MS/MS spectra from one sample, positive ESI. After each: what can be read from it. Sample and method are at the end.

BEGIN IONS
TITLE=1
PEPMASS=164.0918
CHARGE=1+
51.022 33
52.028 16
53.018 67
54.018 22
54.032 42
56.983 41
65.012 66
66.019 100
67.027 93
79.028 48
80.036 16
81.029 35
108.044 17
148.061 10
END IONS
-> Ion C7H10N5+, likely [M+H]+ of C7H9N5; structure open. Much of the strong signal is not assigned to this ion. Eluted at 46 s.

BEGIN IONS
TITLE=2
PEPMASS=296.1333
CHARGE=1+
66.024 22
67.028 30 C3H3N2+
69.043 21 C3H5N2+
71.057 22
93.030 41
93.042 31
94.038 39 C4H4N3+
108.042 33
119.035 27
120.042 100
121.050 93
122.059 36 C7H8NO+ loss of C5H10N4O3
162.073 21
164.091 43
END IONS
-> [M+H]+ of C12H17N5O4, probably N6,N6-Dimethyladenosine, CN(C)c1ncnc2c1ncn2C1OC(CO)C(O)C1O. A better scan would help confirm this. Confidence 0.71. Eluted at 46 s.
Ranked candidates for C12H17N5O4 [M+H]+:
- N6,N6-Dimethyladenosine, CN(C)c1ncnc2c1ncn2C1OC(CO)C(O)C1O 0.71
- CN(C)c1ncnc2c1cnn2C1OC(CO)C(O)C1O 0.04
- something else 0.25

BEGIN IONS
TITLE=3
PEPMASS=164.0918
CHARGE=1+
53.014 14 C2HN2+ loss of C5H9N3
53.026 7
54.021 7
57.043 7 C2H5N2+ loss of C5H5N3
65.012 35 C3HN2+ loss of C4H9N3
66.021 100
67.028 68 C3H3N2+ loss of C4H7N3
69.043 9 C3H5N2+ loss of C4H5N3
77.012 4
77.024 3
79.028 18 C4H3N2+ loss of C3H7N3
80.033 2
94.042 13
END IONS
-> [M+H]+ of C7H9N5, probably 6-dimethylaminopurine, CN(C)c1ncnc2nc[nH]c12. Confidence 0.86. Eluted at 46 s.
Ranked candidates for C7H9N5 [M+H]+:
- 6-dimethylaminopurine, CN(C)c1ncnc2nc[nH]c12 0.86
- something else 0.14

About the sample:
Organism: Antarctic bacteria
Instrument: Agilent QTOF
Title: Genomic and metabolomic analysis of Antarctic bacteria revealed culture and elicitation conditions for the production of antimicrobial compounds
Tags: Metabolome, Antarctic, Bacteria
